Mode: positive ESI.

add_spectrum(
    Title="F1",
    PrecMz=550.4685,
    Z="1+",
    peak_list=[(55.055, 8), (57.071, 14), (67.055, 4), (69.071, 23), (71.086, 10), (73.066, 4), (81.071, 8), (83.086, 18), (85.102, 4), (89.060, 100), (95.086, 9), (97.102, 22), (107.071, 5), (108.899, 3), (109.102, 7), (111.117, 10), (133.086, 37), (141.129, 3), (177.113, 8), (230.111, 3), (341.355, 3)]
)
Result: Tentatively CCCCCCCCC=CCCCCCCCCOCCOCCOCCOCCOCCOCCO or a related isomer (C30H60O7, [M+NH4]+). Class: Organooxygen compounds. It comes off at 13.5 min.
Annotated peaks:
111.117 C8H15+
109.102 C8H13+
107.071 C4H11O3+
97.102 C7H13+
95.086 C7H11+
85.102 C6H13+
83.086 C6H11+
81.071 C6H9+
73.066 C4H9O+
71.086 C5H11+
69.071 C5H9+
57.071 C4H9+
55.055 C4H7+
Ranked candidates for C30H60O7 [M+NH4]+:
CCCCCCCCC=CCCCCCCCCOCCOCCOCCOCCOCCOCCO: 0.63
none of these: 0.37

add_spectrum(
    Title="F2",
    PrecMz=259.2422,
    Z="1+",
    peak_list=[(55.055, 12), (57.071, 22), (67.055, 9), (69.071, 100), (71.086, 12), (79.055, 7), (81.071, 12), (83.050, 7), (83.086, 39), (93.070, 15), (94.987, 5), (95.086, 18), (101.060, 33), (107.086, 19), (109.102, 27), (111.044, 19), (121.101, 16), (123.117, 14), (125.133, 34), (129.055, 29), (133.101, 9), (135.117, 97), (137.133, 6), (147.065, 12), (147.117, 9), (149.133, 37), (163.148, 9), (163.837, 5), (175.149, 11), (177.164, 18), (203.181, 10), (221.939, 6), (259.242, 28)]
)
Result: Best ion formula, uncertain: C19H31+. It comes off at 13.4 min.
Annotated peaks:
259.242 C19H31+ precursor
203.181 C15H23+
177.164 C13H21+
175.149 C13H19+
163.148 C12H19+
149.133 C11H17+
147.117 C11H15+
137.133 C10H17+
135.117 C10H15+
133.101 C10H13+
125.133 C9H17+
123.117 C9H15+
121.101 C9H13+
109.102 C8H13+
107.086 C8H11+
95.086 C7H11+
93.070 C7H9+
83.086 C6H11+
81.071 C6H9+
79.055 C6H7+
71.086 C5H11+
69.071 C5H9+
67.055 C5H7+
57.071 C4H9+
55.055 C4H7+

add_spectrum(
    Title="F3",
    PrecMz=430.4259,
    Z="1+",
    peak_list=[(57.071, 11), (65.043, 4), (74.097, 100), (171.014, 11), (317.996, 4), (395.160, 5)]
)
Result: Best ion formula, uncertain: C26H56NO3+. It comes off at 13.6 min.
Annotated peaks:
57.071 C4H9+

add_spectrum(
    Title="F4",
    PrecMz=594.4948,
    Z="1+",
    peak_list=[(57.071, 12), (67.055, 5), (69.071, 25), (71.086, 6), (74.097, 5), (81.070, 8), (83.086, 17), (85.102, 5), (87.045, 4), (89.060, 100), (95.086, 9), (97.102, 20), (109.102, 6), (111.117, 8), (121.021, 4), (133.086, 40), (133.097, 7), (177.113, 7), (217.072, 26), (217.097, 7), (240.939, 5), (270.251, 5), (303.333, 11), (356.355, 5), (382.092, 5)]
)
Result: Tentatively CCCCCCCCC=CCCCCCCCCOCCOCCOCCOCCOCCOCCOCCO or a related isomer (C32H64O8, [M+NH4]+). Class: Organooxygen compounds. It comes off at 13.5 min.
Annotated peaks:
356.355 C22H46NO2+
217.072 C9H13O6+
111.117 C8H15+
109.102 C8H13+
97.102 C7H13+
95.086 C7H11+
87.045 C4H7O2+
85.102 C6H13+
83.086 C6H11+
81.070 C6H9+
71.086 C5H11+
69.071 C5H9+
67.055 C5H7+
57.071 C4H9+
Ranked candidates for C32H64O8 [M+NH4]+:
CCCCCCCCC=CCCCCCCCCOCCOCCOCCOCCOCCOCCOCCO: 0.58
none of these: 0.42

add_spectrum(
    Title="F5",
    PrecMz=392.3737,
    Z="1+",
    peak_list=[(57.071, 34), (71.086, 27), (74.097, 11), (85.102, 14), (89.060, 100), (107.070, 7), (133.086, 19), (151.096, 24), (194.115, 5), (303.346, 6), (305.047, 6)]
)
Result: Tentatively 2-[2-(2-hexadecoxyethoxy)ethoxy]ethanol, CCCCCCCCCCCCCCCCOCCOCCOCCO or a related isomer (C22H46O4, [M+NH4]+). Class: Organooxygen compounds. It comes off at 13.5 min.
Annotated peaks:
151.096 C6H15O4+
107.070 C4H11O3+
85.102 C6H13+
71.086 C5H11+
57.071 C4H9+
Ranked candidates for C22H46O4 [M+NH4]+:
2-[2-(2-hexadecoxyethoxy)ethoxy]ethanol, CCCCCCCCCCCCCCCCOCCOCCOCCO: 0.61
none of these: 0.39

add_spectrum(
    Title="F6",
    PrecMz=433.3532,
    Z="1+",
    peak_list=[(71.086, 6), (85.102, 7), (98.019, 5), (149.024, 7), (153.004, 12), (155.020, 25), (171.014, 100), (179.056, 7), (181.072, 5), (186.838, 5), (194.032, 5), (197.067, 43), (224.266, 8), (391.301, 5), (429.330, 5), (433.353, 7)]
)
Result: Small ions: 85.102 C6H13+, 71.086 C5H11+. It comes off at 14.1 min.

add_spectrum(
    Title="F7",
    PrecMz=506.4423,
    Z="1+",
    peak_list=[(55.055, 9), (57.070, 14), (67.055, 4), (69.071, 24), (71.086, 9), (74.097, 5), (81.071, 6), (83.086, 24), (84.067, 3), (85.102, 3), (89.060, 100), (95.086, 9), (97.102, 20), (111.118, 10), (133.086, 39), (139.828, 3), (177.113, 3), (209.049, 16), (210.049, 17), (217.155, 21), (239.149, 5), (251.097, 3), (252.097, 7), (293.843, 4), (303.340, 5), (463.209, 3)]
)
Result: Tentatively CCCCCCCCC=CCCCCCCCCOCCOCCOCCOCCOCCO or a related isomer (C28H56O6, [M+NH4]+). Class: Organooxygen compounds. It comes off at 13.5 min.
Annotated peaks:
239.149 C10H23O6+
111.118 C8H15+
97.102 C7H13+
95.086 C7H11+
83.086 C6H11+
81.071 C6H9+
71.086 C5H11+
69.071 C5H9+
67.055 C5H7+
57.070 C4H9+
55.055 C4H7+
Ranked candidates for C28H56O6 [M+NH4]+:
CCCCCCCCC=CCCCCCCCCOCCOCCOCCOCCOCCO: 0.58
none of these: 0.42

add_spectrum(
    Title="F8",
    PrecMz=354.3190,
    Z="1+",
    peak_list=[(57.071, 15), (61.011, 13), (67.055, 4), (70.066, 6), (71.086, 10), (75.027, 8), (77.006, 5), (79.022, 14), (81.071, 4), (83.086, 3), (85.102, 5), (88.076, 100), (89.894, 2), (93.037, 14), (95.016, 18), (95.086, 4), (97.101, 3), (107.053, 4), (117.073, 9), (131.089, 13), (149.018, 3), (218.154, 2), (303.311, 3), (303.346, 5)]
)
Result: Small ions: 88.076 C4H10NO+, 71.086 C5H11+, 70.066 C4H8N+, 57.071 C4H9+. It comes off at 13.9 min.

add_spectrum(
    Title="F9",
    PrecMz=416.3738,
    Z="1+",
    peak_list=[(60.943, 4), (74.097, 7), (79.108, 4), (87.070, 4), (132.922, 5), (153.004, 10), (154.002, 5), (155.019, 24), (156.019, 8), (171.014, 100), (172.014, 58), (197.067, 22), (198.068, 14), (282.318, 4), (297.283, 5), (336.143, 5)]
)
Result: Best ion formula, uncertain: C24H50NO4+. Some main peaks are unassigned, so the spectrum may be mixed. It comes off at 14.2 min.

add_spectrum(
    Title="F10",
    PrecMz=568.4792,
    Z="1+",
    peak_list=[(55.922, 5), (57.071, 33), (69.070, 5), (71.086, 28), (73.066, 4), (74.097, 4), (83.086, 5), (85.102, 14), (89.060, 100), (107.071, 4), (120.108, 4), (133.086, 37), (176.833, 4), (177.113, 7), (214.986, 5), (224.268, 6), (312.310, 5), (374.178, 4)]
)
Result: Tentatively CCCCCCCCCCCCCCCCOCCOCCOCCOCCOCCOCCOCCO or a related isomer (C30H62O8, [M+NH4]+). Class: Organooxygen compounds. It comes off at 13.4 min.
Annotated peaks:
85.102 C6H13+
83.086 C6H11+
71.086 C5H11+
69.070 C5H9+
57.071 C4H9+
Ranked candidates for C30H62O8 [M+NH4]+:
CCCCCCCCCCCCCCCCOCCOCCOCCOCCOCCOCCOCCO: 0.64
none of these: 0.36

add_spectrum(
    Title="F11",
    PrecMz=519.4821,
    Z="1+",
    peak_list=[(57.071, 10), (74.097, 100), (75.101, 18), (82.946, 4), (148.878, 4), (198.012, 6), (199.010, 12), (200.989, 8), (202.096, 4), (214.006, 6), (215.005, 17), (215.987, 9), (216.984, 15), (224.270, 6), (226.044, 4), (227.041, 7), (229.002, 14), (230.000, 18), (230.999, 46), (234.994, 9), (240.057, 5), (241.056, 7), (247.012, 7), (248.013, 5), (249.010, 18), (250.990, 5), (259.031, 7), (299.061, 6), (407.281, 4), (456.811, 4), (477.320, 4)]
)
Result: Small ions: 74.097 C4H12N+, 57.071 C4H9+. It comes off at 13.6 min.

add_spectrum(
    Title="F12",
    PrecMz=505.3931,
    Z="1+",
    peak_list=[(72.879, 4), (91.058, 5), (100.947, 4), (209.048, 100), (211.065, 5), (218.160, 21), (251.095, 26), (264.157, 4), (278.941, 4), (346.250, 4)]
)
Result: Tentative formulas, best first: C28H57O5S+ (score 0.19, explains 57%). It comes off at 14.3 min.

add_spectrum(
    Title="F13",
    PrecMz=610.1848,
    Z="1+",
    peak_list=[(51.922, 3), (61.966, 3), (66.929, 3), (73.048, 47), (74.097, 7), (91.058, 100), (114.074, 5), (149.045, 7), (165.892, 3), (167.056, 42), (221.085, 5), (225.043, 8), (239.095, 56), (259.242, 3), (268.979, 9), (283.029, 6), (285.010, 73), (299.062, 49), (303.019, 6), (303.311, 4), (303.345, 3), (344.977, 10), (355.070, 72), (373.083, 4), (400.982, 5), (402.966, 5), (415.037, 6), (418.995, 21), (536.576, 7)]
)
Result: Likely siloxane background ion. It comes off at 14.1 min.

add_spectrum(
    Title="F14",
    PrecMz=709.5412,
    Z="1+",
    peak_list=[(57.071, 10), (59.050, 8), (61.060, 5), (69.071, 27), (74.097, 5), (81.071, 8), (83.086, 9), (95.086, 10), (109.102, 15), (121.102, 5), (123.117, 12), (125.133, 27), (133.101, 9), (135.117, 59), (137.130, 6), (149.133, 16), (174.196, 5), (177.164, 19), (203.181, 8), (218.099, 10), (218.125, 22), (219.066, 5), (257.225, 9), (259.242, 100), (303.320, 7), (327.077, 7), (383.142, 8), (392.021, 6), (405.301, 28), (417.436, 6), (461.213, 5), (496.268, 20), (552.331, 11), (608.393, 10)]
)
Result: Best ion formula, uncertain: C45H73O6+. It comes off at 14.2 min.
Annotated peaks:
405.301 C25H41O4+
259.242 C19H31+
219.066 C12H11O4+
203.181 C15H23+
177.164 C13H21+
149.133 C11H17+
135.117 C10H15+
133.101 C10H13+
125.133 C9H17+
123.117 C9H15+
121.102 C9H13+
109.102 C8H13+
95.086 C7H11+
83.086 C6H11+
81.071 C6H9+
69.071 C5H9+
59.050 C3H7O+
57.071 C4H9+

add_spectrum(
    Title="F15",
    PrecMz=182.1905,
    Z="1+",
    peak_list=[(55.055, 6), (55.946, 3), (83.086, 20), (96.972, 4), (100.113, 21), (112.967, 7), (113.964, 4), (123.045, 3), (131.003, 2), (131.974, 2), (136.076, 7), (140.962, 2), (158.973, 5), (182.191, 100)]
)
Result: Best ion formula, uncertain: C12H24N+. The call may need more than this one scan. It comes off at 13.8 min.
Annotated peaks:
182.191 C12H24N+ precursor
100.113 C6H14N+
83.086 C6H11+
55.055 C4H7+

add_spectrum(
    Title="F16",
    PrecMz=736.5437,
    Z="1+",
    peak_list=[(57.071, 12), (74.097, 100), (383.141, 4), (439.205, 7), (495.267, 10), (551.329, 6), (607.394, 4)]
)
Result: Small ions: 74.097 C4H12N+, 57.071 C4H9+. It comes off at 13.6 min.

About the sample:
Mass spectrometer: Q Exactive HF
Run type: pooled QC
Project: Native Metabolomics - Chymotrypsin Binding Validation Experiments
